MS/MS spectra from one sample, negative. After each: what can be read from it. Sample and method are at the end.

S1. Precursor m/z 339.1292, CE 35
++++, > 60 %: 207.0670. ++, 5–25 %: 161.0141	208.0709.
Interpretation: C13H23O10-; most likely C13H24O10 as [M-H]-. No structure assigned. Class: Organooxygen compounds. This scan alone may not settle the call. Retention time: 1231 s.
Assigned peaks: 207.0670: C11H11O4-

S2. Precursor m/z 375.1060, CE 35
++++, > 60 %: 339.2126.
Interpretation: Best ion formula, uncertain: C13H24ClO10-. This ion alone may not settle the call. Much of the strong signal is not assigned to this ion. Retention time: 1233 s.

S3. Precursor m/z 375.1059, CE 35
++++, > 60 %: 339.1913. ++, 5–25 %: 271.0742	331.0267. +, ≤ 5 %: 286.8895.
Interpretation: Best ion formula, uncertain: C13H24ClO10-. This ion alone may not settle the call. Much of the strong signal is not assigned to this ion. Retention time: 1235 s.

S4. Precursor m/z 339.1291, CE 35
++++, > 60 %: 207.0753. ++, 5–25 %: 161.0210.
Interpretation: The ion is C13H23O10-. This scan alone may not settle the call. Much of the strong signal is not assigned to this ion. Retention time: 1243 s.

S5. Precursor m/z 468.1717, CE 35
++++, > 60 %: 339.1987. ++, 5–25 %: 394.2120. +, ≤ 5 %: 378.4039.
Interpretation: Tentatively Gandotinib, Cc1cc(Nc2cc(CN3CCOCC3)c3nc(C)c(Cc4ccc(Cl)cc4F)n3n2)n[nH]1 (C23H25ClFN7O, [M-H]-). Retention time: 1243 s.
Assigned peaks: 339.1987: C20H24FN4-

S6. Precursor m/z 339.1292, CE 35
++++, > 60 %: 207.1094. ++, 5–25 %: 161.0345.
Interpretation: The ion is C13H23O10-. This scan alone may not settle the call. Retention time: 1247 s.

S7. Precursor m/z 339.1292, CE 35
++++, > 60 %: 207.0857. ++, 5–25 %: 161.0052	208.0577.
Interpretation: The ion is C13H23O10-. This scan alone may not settle the call. Retention time: 1254 s.

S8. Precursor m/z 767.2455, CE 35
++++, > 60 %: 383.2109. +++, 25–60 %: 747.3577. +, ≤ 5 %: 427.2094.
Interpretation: Best ion formula, uncertain: C28H47O24-. This scan alone may not settle the call. Retention time: 1256 s.

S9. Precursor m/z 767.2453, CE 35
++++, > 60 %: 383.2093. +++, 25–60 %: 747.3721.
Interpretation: Best ion formula, uncertain: C28H47O24-. Retention time: 1258 s.
Assigned peaks: 383.2093: C20H31O7-

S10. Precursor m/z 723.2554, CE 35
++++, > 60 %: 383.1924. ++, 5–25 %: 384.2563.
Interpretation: Formula candidates: C40H39N2O11- 0.12. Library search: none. Retention time: 1260 s.

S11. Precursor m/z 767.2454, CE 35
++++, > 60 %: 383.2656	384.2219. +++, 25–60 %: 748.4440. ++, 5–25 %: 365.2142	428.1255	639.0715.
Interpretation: Best ion formula, uncertain: C28H47O24-. This scan alone may not settle the call. Much of the strong signal is not assigned to this ion. Retention time: 1261 s.

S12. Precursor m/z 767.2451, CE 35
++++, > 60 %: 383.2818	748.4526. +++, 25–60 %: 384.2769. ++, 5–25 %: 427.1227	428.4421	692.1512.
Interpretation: Best ion formula, uncertain: C28H47O24-. This scan alone may not settle the call. Much of the strong signal is not assigned to this ion. Retention time: 1262 s.

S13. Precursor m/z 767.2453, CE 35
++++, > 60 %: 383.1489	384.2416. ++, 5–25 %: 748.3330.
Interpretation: Best ion formula, uncertain: C28H47O24-. This scan alone may not settle the call. Retention time: 1264 s.
Assigned peaks: 383.1489: C22H23O6-

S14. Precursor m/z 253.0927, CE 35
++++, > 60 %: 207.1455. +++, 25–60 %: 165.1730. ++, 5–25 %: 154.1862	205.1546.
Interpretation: Best ion formula, uncertain: C9H17O8-. This scan alone may not settle the call. Much of the strong signal is not assigned to this ion. Retention time: 1267 s.

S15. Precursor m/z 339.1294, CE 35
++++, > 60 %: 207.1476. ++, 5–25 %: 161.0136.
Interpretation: The ion is C13H23O10-. This scan alone may not settle the call. Much of the strong signal is not assigned to this ion. Retention time: 1274 s.

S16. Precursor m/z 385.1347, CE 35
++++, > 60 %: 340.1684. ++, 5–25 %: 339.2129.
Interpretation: Best ion formula, uncertain: C14H25O12-. This ion alone may not settle the call. Much of the strong signal is not assigned to this ion. Retention time: 1275 s.

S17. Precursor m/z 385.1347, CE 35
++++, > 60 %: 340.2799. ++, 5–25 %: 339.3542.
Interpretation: Best ion formula, uncertain: C14H25O12-. This ion alone may not settle the call. Much of the strong signal is not assigned to this ion. Retention time: 1278 s.

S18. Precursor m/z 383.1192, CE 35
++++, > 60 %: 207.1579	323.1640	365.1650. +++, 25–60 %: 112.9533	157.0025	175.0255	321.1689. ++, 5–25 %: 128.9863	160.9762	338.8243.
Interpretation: Best ion formula, uncertain: C14H23O12-. Much of the strong signal is not assigned to this ion. Retention time: 1279 s.

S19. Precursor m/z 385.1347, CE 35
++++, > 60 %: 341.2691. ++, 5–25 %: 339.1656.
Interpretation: The ion is C14H25O12-. This ion alone may not settle the call. Much of the strong signal is not assigned to this ion. Retention time: 1286 s.

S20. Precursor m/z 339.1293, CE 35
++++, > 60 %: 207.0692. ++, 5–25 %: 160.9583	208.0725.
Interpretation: The ion is C13H23O10-. This scan alone may not settle the call. Much of the strong signal is not assigned to this ion. Retention time: 1287 s.

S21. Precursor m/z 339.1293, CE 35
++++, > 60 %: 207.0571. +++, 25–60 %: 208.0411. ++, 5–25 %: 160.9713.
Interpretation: The ion is C13H23O10-. This scan alone may not settle the call. Much of the strong signal is not assigned to this ion. Retention time: 1289 s.

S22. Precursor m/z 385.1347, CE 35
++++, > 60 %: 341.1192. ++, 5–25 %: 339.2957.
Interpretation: The ion is C14H25O12-. This ion alone may not settle the call. Much of the strong signal is not assigned to this ion. Retention time: 1289 s.

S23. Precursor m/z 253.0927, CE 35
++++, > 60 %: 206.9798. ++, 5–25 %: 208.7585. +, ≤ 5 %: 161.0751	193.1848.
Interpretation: Best ion formula, uncertain: C9H17O8-. Much of the strong signal is not assigned to this ion. Retention time: 1290 s.

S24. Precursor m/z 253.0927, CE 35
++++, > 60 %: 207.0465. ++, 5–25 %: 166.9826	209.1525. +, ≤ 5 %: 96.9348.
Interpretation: Best ion formula, uncertain: C9H17O8-. Much of the strong signal is not assigned to this ion. Retention time: 1292 s.

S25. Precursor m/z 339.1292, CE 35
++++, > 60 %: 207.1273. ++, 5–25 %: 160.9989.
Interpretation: The ion is C13H23O10-. This scan alone may not settle the call. Much of the strong signal is not assigned to this ion. Retention time: 1295 s.

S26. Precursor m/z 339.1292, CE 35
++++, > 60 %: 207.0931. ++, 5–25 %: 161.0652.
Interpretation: The ion is C13H23O10-. This scan alone may not settle the call. Much of the strong signal is not assigned to this ion. Retention time: 1296 s.

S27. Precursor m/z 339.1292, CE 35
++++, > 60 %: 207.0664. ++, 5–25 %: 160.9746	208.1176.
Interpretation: C13H23O10-; most likely C13H24O10 as [M-H]-. No structure assigned. Class: Organooxygen compounds. This scan alone may not settle the call. Retention time: 1296 s.
Assigned peaks: 207.0664: C11H11O4-

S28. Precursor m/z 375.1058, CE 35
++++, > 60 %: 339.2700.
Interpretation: Best ion formula, uncertain: C13H24ClO10-. This ion alone may not settle the call. Much of the strong signal is not assigned to this ion. Retention time: 1303 s.

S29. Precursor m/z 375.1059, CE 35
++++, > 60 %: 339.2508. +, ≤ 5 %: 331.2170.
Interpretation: Best ion formula, uncertain: C13H24ClO10-. This ion alone may not settle the call. Much of the strong signal is not assigned to this ion. Retention time: 1306 s.

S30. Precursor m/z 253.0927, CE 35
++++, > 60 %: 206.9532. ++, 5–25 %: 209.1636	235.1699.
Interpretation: Best ion formula, uncertain: C9H17O8-. This scan alone may not settle the call. Much of the strong signal is not assigned to this ion. Retention time: 1314 s.

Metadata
Listed for the study as a whole: Petroselinum crispum, blank sample
MS platform: LTQ-FT (Thermo Fisher Scientific)
Run details: organism: Petroselinum crispum; cultivar: Paramount; tissue: root
Dataset: LC-MS analysis of parsley
Accession: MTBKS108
